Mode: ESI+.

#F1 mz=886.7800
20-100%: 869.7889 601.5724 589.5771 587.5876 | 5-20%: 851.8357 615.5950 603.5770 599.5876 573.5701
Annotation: Composition C56H104NO6+; not identified further. A better scan would help confirm this. Retention 69.5 min.

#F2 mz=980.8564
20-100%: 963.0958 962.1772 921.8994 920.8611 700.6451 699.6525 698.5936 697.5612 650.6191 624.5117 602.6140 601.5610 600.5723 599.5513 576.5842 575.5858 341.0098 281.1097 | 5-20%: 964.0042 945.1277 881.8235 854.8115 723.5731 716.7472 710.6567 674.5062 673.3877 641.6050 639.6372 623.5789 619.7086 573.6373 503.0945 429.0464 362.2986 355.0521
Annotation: Best ion formula, uncertain: C63H114NO6+. Retention 69.2 min.

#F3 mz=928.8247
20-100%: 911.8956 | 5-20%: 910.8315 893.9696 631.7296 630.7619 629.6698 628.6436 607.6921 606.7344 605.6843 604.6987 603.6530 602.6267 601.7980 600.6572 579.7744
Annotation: Best ion formula, uncertain: C59H110NO6+. Some main peaks are unassigned, so the spectrum may be mixed. Retention 69.9 min.

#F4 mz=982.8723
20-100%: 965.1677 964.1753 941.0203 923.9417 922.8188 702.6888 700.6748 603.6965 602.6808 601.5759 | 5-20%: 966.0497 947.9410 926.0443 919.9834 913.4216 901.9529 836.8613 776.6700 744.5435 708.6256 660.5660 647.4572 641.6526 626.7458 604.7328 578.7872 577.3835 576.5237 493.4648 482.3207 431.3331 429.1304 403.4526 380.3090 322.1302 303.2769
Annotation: Best ion formula, uncertain: C63H116NO6+. Retention 70.0 min.

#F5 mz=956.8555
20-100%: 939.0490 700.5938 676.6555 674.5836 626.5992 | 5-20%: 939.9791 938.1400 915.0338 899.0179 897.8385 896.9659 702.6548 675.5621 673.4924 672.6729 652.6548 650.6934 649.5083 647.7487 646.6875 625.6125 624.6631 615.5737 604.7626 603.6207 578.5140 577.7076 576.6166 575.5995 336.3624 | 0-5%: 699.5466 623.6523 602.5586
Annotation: Best ion formula, uncertain: C61H114NO6+. Class: Glycerolipids. Retention 69.8 min.
Annotated peaks: 702.6548 = C42H88NO6+; 700.5938 = C45H80O5+•; 676.6555 = C44H86NO3+; 674.5836 = C43H78O5+•; 652.6548 = C42H86NO3+; 626.5992 = C43H78O2+•; 625.6125 = C40H81O4+; 624.6631 = C41H86NO2+; 578.5140 = C36H68NO4+; 336.3624 = C23H46N+

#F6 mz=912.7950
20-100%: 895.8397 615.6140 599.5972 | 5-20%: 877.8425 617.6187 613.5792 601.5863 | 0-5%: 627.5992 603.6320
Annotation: Best ion formula, uncertain: C58H106NO6+. Retention 69.7 min.

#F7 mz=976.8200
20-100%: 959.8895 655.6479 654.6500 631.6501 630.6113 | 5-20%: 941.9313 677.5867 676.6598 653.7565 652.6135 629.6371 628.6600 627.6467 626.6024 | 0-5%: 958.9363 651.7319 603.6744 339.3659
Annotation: Best ion formula, uncertain: C61H111NNaO6+. Another ion of the same compound would help confirm this. Retention 69.5 min.

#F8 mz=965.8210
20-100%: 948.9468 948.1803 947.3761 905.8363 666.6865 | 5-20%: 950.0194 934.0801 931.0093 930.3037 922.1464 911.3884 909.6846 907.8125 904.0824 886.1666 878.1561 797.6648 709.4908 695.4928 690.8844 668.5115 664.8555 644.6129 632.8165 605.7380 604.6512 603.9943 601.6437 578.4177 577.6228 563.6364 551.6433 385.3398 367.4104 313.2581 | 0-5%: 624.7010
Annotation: Best ion formula, uncertain: C61H109N2O6+. Another ion of the same compound would help confirm this. Retention 69.6 min.

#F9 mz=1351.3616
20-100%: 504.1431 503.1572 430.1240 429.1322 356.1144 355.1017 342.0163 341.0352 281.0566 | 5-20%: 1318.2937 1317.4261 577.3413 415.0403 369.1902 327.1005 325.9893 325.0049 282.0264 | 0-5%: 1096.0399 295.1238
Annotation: Likely siloxane background ion. A better scan would help confirm this. Retention 69.9 min.

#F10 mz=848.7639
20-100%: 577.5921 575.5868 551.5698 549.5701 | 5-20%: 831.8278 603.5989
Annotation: Composition C53H102NO6+; not identified further. A better scan would help confirm this. Retention 69.8 min.

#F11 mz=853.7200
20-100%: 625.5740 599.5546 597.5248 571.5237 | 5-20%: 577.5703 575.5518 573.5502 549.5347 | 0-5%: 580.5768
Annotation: Composition C53H98NaO6+; not identified further. A better scan would help confirm this. Retention 69.8 min.

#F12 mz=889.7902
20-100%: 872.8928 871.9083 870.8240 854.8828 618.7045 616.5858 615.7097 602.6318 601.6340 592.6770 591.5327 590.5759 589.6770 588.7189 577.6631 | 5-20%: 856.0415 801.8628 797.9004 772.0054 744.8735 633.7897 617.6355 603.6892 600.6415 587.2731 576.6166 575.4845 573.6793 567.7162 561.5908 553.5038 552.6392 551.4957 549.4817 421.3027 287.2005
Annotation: Best ion formula, uncertain: C55H105N2O6+. Another ion of the same compound would help confirm this. Retention 70.0 min.

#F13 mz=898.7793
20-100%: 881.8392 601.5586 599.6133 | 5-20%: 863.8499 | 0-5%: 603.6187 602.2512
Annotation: Best ion formula, uncertain: C57H104NO6+. Retention 69.2 min.
Annotated peaks: 599.6133 = C42H79O+

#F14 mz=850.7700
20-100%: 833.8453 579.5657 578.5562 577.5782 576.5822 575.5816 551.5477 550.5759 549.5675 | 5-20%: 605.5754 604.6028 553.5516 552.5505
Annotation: Best ion formula, uncertain: C53H102NO6+. What was isolated is the M+2 isotope of that ion. Retention 69.8 min.

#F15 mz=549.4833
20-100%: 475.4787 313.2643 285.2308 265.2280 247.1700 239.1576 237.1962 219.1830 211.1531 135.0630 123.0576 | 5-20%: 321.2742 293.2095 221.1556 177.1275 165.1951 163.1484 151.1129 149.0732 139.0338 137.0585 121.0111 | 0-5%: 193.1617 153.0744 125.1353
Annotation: Composition C35H65O4+; not identified further. A better scan would help confirm this. Some main peaks are unassigned, so the spectrum may be mixed. Retention 69.8 min.

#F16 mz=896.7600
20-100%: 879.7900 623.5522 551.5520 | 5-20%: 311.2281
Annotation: Best ion formula, uncertain: C57H102NO6+. Retention 69.6 min.
Annotated peaks: 551.5520 = C40H71+

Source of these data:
Species: Mus musculus
Instrument: LTQ Orbitrap Velos
Sample: method: lipidomics LC-MS/MS positive mode, LTQ Orbitrap Velos; time: 1 days; material: lung
Data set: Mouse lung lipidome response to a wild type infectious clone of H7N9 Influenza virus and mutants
